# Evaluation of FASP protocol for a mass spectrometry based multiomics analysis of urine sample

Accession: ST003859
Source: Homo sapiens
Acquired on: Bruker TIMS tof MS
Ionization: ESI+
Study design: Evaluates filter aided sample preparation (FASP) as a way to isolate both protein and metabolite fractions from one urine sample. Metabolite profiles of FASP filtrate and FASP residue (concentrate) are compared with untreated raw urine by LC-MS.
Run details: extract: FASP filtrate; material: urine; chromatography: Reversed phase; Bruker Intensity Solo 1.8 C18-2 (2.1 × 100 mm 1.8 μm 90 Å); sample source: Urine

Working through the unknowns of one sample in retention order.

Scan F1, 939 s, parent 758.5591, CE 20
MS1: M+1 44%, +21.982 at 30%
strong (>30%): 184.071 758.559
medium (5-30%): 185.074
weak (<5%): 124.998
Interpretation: Probably PC 34:2, C42H80NO8P, as [M+H]+. This scan alone may not settle the call.
Assigned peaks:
- 758.559 C42H81NO8P+ precursor
- 184.071 C5H15NO4P+

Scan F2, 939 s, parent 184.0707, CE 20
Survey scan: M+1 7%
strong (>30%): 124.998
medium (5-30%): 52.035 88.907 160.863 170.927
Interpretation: Composition C5H15NO4P+; not identified further. Possibly formed in the source. Some main peaks are unassigned, so the spectrum may be mixed.

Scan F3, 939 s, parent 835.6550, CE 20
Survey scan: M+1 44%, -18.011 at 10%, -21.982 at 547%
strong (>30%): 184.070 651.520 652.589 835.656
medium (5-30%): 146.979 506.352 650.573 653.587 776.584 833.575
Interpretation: A weak lead: SM 42:2;O2, C47H93N2O6P, [M+Na]+. This scan alone may not settle the call.
Assigned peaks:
- 835.656 C47H93N2NaO6P+ precursor
- 776.584 C44H84NNaO6P+ loss of C3H9N
- 506.352 C24H54NNaO6P+

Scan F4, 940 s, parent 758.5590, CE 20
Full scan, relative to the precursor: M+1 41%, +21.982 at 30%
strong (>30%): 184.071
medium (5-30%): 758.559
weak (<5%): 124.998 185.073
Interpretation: Probably PC 34:2, C42H80NO8P, as [M+H]+. This scan alone may not settle the call.
Assigned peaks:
- 758.559 C42H81NO8P+ precursor
- 184.071 C5H15NO4P+
- 124.998 C2H6O4P+

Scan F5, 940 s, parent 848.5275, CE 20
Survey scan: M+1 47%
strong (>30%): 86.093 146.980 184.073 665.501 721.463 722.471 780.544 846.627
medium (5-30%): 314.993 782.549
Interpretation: Unassigned.

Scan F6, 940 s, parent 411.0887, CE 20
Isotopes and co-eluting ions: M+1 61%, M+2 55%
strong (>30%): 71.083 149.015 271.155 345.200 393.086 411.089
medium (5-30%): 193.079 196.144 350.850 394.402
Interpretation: Fragments with one fitting formula: 71.083 C5H11+.

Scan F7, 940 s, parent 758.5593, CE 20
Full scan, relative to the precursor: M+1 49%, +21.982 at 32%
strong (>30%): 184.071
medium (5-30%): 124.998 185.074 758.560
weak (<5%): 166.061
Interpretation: Probably PC 34:2, C42H80NO8P, as [M+H]+. This scan alone may not settle the call.
Assigned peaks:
- 758.560 C42H81NO8P+ precursor
- 184.071 C5H15NO4P+
- 124.998 C2H6O4P+

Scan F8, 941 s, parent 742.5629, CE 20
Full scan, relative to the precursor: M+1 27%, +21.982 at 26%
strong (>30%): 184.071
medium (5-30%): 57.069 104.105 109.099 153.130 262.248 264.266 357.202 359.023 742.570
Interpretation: A weak lead: PC O-34:3, C42H80NO7P, [M+H]+.
Assigned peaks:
- 742.570 C42H81NO7P+ precursor
- 264.266 C18H34N+
- 184.071 C5H15NO4P+
- 109.099 C8H13+
- 104.105 C5H14NO+
- 57.069 C4H9+

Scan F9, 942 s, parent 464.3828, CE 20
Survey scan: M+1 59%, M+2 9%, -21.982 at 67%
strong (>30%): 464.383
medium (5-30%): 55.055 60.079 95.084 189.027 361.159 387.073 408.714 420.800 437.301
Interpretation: Fragments with one fitting formula: 60.079 C3H10N+, 55.055 C4H7+.

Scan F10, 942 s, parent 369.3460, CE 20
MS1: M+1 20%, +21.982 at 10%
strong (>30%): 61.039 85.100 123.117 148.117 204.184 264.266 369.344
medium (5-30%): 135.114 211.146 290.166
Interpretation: Fragments with one fitting formula: 85.100 C6H13+.

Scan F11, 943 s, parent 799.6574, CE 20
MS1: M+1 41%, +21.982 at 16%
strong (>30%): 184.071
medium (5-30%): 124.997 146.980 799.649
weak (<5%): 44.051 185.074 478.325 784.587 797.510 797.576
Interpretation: Likely formula C46H91N2O6P ([M+H]+, ion C46H92N2O6P+).
Assigned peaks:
- 184.071 C5H15NO4P+
- 124.997 C4HN2O3+

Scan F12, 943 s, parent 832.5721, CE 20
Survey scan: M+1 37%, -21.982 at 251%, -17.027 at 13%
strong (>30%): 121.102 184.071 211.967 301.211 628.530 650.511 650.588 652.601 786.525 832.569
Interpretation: Best ion formula, uncertain: C46H84NNaO8P+. This scan alone may not settle the call.
Assigned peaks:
- 832.569 C46H84NNaO8P+ precursor
- 121.102 C9H13+

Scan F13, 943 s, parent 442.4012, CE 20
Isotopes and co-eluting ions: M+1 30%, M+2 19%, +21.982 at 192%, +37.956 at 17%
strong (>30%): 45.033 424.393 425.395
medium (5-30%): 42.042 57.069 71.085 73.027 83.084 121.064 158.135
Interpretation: Losses from the precursor: H2O to 424.393. Tentative formulas, best first: C30H52NO+ (53% of fragment height). Top candidate: [M+H]+ of C30H51NO. Assuming C30H52NO+: main product ions: 424.393 C30H50N+, 121.064 C8H9O+, 83.084 C6H11+, 71.085 C5H11+, 57.069 C4H9+, 45.033 C2H5O+.

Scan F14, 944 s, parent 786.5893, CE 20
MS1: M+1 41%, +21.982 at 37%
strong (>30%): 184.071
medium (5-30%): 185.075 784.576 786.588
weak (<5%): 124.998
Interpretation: Composition C44H85NO8P+; not identified further. Likely class: Glycerophospholipids. This scan alone may not settle the call.
Assigned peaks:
- 786.588 C44H85NO8P+ precursor
- 184.071 C5H15NO4P+

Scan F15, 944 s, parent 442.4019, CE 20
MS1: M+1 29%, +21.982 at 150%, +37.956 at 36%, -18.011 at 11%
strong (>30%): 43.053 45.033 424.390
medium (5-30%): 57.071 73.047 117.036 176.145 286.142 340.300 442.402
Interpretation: Losses from the precursor: H2O to 424.390. Tentative formulas, best first: C30H52NO+ (45% of fragment height). Top candidate: [M+H]+ of C30H51NO. Assuming C30H52NO+: fragment formulas: 424.390 C30H50N+, 340.300 C24H38N+, 57.071 C4H9+, 45.033 C2H5O+, 43.053 C3H7+.
